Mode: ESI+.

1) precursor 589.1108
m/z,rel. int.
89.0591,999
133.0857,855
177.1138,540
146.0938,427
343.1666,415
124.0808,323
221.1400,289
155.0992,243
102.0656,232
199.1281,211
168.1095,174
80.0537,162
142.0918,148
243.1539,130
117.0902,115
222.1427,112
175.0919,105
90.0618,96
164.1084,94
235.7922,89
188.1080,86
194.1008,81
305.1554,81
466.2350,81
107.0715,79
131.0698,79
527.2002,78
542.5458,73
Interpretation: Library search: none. No confident formula. By mass alone: 164.1084 C10H14NO+, 89.0591 C4H9O2+. Often a marker: 89.0591 (polyethylene glycol unit); isomers are possible. Retention time: 4.0 min.

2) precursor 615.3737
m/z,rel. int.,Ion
385.3109,999,C26H41O2+
561.3448,178,C32H49O8+ loss of 3 H2O
404.3285,162,
386.3136,144,
403.3180,119,C26H43O3+
245.9363,117,
173.1341,115,
421.3357,105,
199.1456,100,
608.5252,80,
201.1623,78,C15H21+
116.0731,74,
89.0569,72,
133.0797,72,
219.1037,72,
589.2745,72,
129.0901,70,C7H13O2+
515.1326,70,
576.7380,70,
193.0458,68,
204.9455,68,
117.9969,66,
190.0176,66,
207.7868,66,
250.0622,66,
338.6634,66,
595.0485,66,
198.1450,64,
Interpretation: C32H55O11+; most likely C32H54O11 as [M+H]+. No structure assigned. Likely class: Steroids and steroid derivatives. Estimated probability 0.79. Retention time: 4.1 min.

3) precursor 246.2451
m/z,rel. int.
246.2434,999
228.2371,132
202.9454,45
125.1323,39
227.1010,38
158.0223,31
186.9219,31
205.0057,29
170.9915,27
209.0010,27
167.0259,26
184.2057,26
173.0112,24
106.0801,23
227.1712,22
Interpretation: Tentative composition C14H32NO2+. This scan alone may not settle the call. Retention time: 4.0 min.

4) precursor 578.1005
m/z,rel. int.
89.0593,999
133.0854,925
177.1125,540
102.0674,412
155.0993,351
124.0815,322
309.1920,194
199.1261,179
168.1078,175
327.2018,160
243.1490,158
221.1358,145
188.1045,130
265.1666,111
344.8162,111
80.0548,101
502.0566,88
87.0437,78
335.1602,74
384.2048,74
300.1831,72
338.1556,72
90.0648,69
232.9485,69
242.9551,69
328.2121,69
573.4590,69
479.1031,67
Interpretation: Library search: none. No confident formula. By mass alone: 89.0593 C4H9O2+, 87.0437 C4H7O2+. Often a marker: 89.0593 (polyethylene glycol unit); isomers are possible. Retention time: 4.0 min.

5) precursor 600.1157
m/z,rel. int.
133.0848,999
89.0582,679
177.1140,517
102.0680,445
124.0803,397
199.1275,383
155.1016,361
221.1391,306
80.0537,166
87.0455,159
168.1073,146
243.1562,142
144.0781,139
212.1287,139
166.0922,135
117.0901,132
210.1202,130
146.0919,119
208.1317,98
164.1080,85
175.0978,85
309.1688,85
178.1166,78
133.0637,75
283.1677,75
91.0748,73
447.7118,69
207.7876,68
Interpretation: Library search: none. No confident formula. By mass alone: 164.1080 C10H14NO+, 91.0748 C4H11O2+. Retention time: 4.0 min.

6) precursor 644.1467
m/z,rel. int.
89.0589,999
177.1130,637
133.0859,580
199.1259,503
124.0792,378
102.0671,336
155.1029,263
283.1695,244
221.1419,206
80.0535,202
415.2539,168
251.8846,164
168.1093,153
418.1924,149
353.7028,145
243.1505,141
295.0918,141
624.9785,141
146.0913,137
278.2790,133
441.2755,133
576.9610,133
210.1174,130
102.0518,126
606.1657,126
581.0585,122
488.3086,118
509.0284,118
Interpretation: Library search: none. No confident formula. By mass alone: 146.0913 C5H12N3O2+, 89.0589 C4H9O2+. Often a marker: 89.0589 (polyethylene glycol unit); isomers are possible. Retention time: 4.1 min.

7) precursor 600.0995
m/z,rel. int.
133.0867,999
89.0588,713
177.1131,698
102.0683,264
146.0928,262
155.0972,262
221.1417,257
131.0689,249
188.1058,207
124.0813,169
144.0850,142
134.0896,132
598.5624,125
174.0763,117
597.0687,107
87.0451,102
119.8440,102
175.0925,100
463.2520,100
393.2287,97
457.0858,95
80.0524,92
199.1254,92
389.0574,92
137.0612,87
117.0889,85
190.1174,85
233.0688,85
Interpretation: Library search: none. No confident formula. By mass alone: 89.0588 C4H9O2+, 87.0451 C4H7O2+. Often a marker: 89.0588 (polyethylene glycol unit); isomers are possible. Retention time: 4.0 min.

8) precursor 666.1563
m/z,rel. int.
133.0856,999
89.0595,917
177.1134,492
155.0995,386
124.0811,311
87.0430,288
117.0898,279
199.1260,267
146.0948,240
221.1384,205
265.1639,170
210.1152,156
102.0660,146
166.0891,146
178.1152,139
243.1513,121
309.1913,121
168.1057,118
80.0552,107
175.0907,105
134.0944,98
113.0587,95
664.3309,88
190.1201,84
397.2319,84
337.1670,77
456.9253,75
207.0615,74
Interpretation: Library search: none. No confident formula. By mass alone: 89.0595 C4H9O2+, 87.0430 C4H7O2+. Often a marker: 89.0595 (polyethylene glycol unit); isomers are possible. Retention time: 4.1 min.

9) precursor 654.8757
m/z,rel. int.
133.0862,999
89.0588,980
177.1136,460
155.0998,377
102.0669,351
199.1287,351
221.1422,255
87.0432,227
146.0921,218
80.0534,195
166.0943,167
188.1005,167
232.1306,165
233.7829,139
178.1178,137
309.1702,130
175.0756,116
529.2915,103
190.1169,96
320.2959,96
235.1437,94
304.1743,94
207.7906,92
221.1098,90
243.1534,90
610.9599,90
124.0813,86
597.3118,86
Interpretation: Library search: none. No confident formula. By mass alone: 89.0588 C4H9O2+, 87.0432 C4H7O2+. Often a marker: 89.0588 (polyethylene glycol unit); isomers are possible. Retention time: 4.1 min.

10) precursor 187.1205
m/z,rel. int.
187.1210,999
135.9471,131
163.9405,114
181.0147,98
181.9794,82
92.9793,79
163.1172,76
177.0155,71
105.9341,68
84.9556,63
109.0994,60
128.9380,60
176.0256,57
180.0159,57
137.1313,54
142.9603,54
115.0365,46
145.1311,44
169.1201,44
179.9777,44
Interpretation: Ion formula C10H16N2Na+; adduct and structure open. This ion alone may not settle the call. Retention time: 4.1 min.

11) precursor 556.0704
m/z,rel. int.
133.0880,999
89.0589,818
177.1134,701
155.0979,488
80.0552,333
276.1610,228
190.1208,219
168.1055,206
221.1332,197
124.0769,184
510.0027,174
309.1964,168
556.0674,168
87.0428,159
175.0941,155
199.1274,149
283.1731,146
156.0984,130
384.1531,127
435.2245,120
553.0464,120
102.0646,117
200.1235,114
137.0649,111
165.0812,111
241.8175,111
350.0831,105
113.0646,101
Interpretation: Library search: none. No confident formula. By mass alone: 124.0769 C7H10NO+, 89.0589 C4H9O2+. Often a marker: 89.0589 (polyethylene glycol unit); isomers are possible. Retention time: 4.0 min.

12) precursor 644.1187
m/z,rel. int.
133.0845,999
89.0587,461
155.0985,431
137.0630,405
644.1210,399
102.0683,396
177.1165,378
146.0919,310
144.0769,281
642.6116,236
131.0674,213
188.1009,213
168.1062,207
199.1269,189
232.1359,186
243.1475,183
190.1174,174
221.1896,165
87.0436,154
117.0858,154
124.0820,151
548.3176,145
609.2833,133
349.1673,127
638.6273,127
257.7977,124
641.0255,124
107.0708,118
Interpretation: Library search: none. No confident formula. By mass alone: 107.0708 C4H11O3+, 89.0587 C4H9O2+, 87.0436 C4H7O2+. Often a marker: 89.0587 (polyethylene glycol unit); isomers are possible. Retention time: 4.1 min.

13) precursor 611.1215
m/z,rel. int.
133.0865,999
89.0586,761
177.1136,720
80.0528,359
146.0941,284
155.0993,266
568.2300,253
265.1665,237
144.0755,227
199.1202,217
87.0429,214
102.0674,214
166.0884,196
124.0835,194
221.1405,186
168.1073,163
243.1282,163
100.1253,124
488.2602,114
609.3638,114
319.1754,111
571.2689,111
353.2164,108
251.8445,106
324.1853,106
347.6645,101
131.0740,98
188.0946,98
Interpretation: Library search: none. No confident formula. By mass alone: 89.0586 C4H9O2+, 87.0429 C4H7O2+. Often a marker: 89.0586 (polyethylene glycol unit); isomers are possible. Retention time: 4.1 min.

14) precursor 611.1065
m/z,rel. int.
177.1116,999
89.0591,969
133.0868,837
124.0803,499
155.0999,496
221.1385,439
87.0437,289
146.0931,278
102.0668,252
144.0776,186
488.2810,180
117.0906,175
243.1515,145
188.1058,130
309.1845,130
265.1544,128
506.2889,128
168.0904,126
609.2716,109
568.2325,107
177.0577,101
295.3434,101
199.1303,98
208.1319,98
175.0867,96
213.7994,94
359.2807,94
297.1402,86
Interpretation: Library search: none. No confident formula. By mass alone: 89.0591 C4H9O2+, 87.0437 C4H7O2+. Often a marker: 89.0591 (polyethylene glycol unit); isomers are possible. Retention time: 4.1 min.

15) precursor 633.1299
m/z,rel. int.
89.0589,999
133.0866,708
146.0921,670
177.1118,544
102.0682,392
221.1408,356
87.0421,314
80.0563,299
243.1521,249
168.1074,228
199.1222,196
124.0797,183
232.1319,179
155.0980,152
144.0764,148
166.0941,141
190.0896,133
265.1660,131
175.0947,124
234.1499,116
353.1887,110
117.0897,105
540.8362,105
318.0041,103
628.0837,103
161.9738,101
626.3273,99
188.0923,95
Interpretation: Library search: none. No confident formula. By mass alone: 133.0866 C6H13O3+, 89.0589 C4H9O2+. Often a marker: 133.0866 (polyethylene glycol unit), 89.0589 (polyethylene glycol unit); isomers are possible. Retention time: 4.1 min.

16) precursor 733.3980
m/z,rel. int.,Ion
355.2659,999,C24H35O2+
373.2743,648,C24H37O3+
356.2654,348,
391.2851,345,C24H39O4+
374.2765,335,
392.2884,120,
163.0575,103,
571.3541,84,
337.2529,71,C24H33O+
622.0273,66,
652.0856,62,
731.3265,62,
513.0017,60,
615.3439,60,
161.1310,59,
143.0404,58,
623.0130,58,
355.3536,56,
466.1172,56,
245.1544,55,C16H21O2+
710.2271,55,
302.0364,53,
674.5891,53,
612.6550,52,
647.8552,52,
693.0158,52,
179.0018,49,
239.1770,49,
Interpretation: Tentative composition C36H61O15+. This scan alone may not settle the call. Estimated probability 0.74. Retention time: 4.0 min.

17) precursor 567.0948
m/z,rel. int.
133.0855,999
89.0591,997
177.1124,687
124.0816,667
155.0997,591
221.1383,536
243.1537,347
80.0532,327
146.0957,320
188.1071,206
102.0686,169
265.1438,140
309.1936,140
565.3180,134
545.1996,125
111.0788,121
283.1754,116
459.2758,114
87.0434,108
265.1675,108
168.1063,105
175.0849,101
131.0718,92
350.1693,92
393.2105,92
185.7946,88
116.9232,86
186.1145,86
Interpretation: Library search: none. No confident formula. By mass alone: 89.0591 C4H9O2+, 87.0434 C4H7O2+. Often a marker: 89.0591 (polyethylene glycol unit); isomers are possible. Retention time: 4.0 min.

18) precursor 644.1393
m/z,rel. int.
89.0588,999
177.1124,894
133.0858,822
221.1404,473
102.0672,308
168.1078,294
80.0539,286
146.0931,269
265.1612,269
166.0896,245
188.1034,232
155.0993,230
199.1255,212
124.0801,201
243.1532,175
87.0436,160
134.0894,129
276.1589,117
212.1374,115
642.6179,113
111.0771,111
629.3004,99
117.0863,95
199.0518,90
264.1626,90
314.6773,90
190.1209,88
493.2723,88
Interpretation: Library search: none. No confident formula. By mass alone: 89.0588 C4H9O2+, 87.0436 C4H7O2+. Often a marker: 89.0588 (polyethylene glycol unit); isomers are possible. Retention time: 4.1 min.

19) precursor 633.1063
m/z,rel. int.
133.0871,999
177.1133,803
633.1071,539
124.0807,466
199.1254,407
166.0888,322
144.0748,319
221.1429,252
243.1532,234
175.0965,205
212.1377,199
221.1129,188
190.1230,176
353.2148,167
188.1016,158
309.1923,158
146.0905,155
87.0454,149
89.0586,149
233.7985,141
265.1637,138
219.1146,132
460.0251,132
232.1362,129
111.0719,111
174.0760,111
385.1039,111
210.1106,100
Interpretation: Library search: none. No confident formula. By mass alone: 89.0586 C4H9O2+, 87.0454 C4H7O2+. Retention time: 4.1 min.

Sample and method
Organism or sample type: Homo sapiens
Acquired on: impact
Sample: method: C18 reverse phase, ESI positive, Maxis Impact HD; material: feces; time: day 6; clinical group: healthy; extract: ethanol-water (9:1)
Study: Malawi Legume Study
